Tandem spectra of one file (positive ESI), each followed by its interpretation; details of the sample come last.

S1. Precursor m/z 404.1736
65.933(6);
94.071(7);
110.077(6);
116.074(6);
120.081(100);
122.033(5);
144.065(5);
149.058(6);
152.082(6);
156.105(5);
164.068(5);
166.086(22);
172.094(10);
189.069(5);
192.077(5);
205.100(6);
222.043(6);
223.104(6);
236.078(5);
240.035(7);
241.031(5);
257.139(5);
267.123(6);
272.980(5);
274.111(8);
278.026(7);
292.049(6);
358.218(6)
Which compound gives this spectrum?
Fragments with one fitting formula: 144.065 C6H10NO3+, 120.081 C8H10N+. Possible markers: 120.081 (phenylalanine immonium). Observed at 0.5 min.

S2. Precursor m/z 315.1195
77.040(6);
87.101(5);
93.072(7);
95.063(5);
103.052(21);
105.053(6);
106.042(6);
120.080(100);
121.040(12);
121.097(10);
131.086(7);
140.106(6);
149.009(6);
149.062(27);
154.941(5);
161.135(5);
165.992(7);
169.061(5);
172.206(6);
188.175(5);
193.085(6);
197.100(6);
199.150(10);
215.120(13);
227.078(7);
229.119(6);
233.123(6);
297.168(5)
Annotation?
Fragments with one fitting formula: 169.061 C7H9N2O3+, 121.097 C4H13N2O2+, 120.080 C8H10N+. Possible markers: 120.080 (phenylalanine immonium). Observed at 3.1 min.

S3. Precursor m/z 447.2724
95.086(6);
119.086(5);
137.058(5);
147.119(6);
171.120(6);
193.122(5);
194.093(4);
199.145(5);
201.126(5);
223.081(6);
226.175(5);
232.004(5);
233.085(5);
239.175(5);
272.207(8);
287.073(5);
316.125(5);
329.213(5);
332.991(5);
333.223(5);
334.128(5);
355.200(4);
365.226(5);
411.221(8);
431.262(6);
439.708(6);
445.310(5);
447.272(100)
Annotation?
Tentative composition C24H40NaO6+. This scan alone may not settle the call. Observed at 4.7 min.

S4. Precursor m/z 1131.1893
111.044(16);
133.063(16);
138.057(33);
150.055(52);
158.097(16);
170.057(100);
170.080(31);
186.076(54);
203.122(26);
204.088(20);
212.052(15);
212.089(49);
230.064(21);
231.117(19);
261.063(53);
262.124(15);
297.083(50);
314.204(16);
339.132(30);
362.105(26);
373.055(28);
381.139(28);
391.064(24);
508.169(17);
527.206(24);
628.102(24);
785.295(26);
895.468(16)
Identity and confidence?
Fragments with one fitting formula: 158.097 C11H12N+. Observed at 5.0 min.

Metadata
Source: Mus musculus
Acquired on: impact
Run details: health: healthy; material: caecum tissue; extract: methanol-water (1:1); method: C18 RP-UHPLC, Bruker Maxis Impact, positive ESI
Project: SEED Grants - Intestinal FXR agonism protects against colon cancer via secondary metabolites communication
Keywords: SEED Grants, Mouse, GNPS, Metabolomics
